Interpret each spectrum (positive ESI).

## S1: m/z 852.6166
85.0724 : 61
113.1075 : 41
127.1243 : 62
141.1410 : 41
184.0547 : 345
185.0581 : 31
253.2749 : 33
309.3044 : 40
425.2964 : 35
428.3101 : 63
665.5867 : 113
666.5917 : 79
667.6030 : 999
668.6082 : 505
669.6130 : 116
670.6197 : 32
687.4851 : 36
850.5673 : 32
Tentative composition C48H87NO9P+. Elutes at 9.2 min.
Peak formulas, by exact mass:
- 667.6030 C45H79O3+
- 668.6082 C41H83NO3P+

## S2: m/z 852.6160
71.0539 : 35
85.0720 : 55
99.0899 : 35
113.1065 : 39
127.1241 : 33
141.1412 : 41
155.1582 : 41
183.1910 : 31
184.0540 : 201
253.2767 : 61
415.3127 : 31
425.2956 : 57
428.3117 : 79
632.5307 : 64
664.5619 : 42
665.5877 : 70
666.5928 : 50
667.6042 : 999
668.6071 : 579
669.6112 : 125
Tentative composition C48H87NO9P+. Elutes at 9.4 min.
Peak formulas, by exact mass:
- 664.5619 C37H79NO6P+
- 665.5877 C45H77O3+
- 666.5928 C41H81NO3P+
- 667.6042 C45H79O3+

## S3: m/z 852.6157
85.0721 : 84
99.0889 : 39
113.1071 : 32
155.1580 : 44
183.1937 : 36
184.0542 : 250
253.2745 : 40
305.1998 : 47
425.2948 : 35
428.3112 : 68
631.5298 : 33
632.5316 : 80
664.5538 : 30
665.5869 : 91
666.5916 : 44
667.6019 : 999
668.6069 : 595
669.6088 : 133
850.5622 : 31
Tentative composition C48H87NO9P+. Elutes at 9.4 min.
Peak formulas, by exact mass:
- 665.5869 C45H77O3+
- 667.6019 C45H79O3+

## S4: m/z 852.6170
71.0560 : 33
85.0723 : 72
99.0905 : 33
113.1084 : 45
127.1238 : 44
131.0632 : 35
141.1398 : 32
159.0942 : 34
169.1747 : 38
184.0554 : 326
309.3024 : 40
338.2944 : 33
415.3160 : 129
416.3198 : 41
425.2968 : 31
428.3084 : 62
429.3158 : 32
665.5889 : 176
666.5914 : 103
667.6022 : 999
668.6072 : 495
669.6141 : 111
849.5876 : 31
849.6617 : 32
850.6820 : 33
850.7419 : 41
Tentative composition C48H87NO9P+. Elutes at 8.8 min.
Peak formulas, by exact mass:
- 665.5889 C45H77O3+
- 667.6022 C45H79O3+

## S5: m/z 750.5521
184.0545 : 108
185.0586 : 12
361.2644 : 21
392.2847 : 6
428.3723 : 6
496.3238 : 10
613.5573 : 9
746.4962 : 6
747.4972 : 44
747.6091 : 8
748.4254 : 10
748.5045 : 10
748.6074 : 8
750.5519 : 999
Tentative composition C41H77NNaO9+. Another ion of the same compound would help confirm this. Elutes at 9.2 min.

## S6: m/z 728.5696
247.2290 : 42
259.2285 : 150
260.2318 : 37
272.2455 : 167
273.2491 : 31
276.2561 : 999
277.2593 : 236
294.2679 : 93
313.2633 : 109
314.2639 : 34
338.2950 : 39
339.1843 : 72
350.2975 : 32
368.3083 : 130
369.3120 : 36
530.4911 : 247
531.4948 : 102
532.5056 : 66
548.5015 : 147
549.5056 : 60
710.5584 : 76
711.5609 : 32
Tentative composition C41H78NO9+. This scan alone may not settle the call. Much of the strong signal is not assigned to this ion. Elutes at 9.2 min.

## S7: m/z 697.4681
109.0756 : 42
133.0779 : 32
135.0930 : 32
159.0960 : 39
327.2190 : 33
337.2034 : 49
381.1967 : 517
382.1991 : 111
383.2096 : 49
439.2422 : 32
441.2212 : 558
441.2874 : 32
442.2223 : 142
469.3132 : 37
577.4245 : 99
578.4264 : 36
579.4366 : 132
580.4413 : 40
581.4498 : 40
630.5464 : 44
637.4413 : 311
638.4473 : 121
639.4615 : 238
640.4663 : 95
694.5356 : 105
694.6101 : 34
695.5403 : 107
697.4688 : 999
Tentative composition C40H66NaO8+. This scan alone may not settle the call. Elutes at 9.8 min.

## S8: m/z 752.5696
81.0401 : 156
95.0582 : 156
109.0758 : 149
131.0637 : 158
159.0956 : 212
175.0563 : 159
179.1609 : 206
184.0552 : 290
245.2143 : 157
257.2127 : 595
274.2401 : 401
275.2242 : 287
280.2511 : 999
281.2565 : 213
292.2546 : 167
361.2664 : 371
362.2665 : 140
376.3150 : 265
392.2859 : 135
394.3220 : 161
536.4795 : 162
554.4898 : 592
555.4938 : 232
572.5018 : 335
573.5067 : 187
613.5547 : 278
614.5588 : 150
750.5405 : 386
Tentative composition C43H78NO9+. Another ion of the same compound would help confirm this. Elutes at 9.4 min.

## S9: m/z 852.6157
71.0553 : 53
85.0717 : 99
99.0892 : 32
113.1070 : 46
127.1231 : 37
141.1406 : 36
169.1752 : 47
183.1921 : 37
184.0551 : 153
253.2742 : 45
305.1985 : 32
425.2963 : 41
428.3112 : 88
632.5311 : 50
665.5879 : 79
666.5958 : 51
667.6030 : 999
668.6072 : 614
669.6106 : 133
Tentative composition C48H87NO9P+. Elutes at 9.5 min.
Peak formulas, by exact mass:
- 665.5879 C45H77O3+
- 666.5958 C41H81NO3P+
- 667.6030 C45H79O3+

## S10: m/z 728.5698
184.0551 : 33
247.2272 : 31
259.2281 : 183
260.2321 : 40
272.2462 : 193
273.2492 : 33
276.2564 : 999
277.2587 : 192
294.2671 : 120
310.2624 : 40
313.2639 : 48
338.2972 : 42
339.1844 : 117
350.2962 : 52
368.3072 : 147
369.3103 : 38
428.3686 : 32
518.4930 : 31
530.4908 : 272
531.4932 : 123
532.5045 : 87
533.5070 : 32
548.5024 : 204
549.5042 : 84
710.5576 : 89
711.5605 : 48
Tentative composition C41H78NO9+. This scan alone may not settle the call. Much of the strong signal is not assigned to this ion. Elutes at 9.2 min.

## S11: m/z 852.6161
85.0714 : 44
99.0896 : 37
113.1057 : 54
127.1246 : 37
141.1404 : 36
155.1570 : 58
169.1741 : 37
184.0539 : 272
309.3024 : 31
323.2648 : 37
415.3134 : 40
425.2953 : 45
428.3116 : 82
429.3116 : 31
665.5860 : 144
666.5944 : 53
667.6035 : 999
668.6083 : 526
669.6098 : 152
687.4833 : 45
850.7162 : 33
Tentative composition C48H87NO9P+. Elutes at 9.2 min.
Peak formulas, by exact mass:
- 666.5944 C41H81NO3P+
- 667.6035 C45H79O3+
- 668.6083 C41H83NO3P+

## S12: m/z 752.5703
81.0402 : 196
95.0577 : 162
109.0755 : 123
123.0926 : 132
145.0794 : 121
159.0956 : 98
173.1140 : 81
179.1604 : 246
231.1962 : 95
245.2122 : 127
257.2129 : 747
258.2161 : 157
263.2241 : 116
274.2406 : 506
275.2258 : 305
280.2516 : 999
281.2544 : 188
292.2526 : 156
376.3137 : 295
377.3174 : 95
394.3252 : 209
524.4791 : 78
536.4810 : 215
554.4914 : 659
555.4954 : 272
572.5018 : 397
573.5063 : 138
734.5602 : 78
Tentative composition C43H78NO9+. Another ion of the same compound would help confirm this. Elutes at 9.3 min.

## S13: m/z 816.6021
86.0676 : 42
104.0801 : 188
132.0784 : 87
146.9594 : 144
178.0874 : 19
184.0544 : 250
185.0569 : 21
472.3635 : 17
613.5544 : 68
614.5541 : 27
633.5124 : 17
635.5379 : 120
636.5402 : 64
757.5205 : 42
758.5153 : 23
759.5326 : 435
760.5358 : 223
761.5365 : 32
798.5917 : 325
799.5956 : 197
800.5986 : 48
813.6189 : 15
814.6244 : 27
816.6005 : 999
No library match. No formula scored well. Mass differences fit H2O to 798.5917, C4H8 to 760.5358. Elutes at 9.1 min.

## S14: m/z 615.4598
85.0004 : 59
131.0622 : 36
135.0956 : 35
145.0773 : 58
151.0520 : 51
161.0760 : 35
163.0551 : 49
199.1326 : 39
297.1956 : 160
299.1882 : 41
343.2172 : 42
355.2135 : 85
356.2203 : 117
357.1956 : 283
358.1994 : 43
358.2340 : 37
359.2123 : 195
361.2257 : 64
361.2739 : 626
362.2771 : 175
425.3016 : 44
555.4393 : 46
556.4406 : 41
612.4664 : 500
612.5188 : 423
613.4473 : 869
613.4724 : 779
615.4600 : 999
Tentative composition C36H64NaO6+. Elutes at 9.8 min.

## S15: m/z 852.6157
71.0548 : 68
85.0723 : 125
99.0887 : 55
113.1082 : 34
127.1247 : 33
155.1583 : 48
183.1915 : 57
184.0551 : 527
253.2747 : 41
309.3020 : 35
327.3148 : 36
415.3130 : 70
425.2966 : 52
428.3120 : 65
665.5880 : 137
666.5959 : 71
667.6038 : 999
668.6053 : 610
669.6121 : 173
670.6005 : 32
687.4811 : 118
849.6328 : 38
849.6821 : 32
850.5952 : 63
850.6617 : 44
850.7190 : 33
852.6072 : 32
Tentative composition C48H87NO9P+. Elutes at 9.1 min.

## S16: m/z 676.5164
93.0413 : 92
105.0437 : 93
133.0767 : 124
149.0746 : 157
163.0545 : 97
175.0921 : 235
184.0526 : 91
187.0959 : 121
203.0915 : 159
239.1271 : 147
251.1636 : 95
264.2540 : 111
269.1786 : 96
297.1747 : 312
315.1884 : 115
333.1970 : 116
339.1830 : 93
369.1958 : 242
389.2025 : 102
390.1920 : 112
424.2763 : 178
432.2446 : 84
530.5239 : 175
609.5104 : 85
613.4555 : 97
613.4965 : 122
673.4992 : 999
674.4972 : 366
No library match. No formula scored well. Low-mass fragments fit 163.0545 C13H7+. Elutes at 9.5 min.

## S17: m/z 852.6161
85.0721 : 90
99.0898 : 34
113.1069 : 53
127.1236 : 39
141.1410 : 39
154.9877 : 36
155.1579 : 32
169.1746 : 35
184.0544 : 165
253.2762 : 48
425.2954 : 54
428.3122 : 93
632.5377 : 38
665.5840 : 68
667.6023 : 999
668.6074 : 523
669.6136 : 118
Tentative composition C48H87NO9P+. Elutes at 9.5 min.
Peak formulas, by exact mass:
- 428.3122 C20H47NO6P+
- 665.5840 C38H82O6P+
- 667.6023 C45H79O3+

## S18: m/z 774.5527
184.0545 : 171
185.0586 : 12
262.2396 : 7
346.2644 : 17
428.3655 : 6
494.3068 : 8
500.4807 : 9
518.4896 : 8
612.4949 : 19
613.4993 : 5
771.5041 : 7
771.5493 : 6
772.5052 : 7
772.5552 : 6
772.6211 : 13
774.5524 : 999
Tentative composition C43H77NNaO9+. This scan alone may not settle the call. Elutes at 9.4 min.

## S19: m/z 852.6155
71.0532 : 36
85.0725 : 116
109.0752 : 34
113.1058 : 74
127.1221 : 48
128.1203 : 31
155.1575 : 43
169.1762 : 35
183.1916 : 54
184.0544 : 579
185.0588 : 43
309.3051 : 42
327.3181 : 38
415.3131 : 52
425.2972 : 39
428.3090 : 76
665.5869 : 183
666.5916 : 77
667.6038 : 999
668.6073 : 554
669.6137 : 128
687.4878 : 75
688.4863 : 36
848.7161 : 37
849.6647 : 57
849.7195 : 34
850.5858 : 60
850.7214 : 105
Tentative composition C48H87NO9P+. Elutes at 9.1 min.

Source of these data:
Organism or sample type: Sarcophyton glaucum
Acquired on: maXis
Study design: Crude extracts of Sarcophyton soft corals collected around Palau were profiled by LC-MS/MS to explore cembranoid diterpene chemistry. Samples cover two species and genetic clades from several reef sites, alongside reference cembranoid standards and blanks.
Sample: extract: dichloromethane-methanol (1:1); latitude and longitude as deposited: 6.98 N, 134.22 E; setting: Peleliu; material: soft coral crude extract; method: C18 reverse phase, ESI positive, maXis; strain: S. glaucum clade F
Dataset: Sarcophyton coral samples from Palau
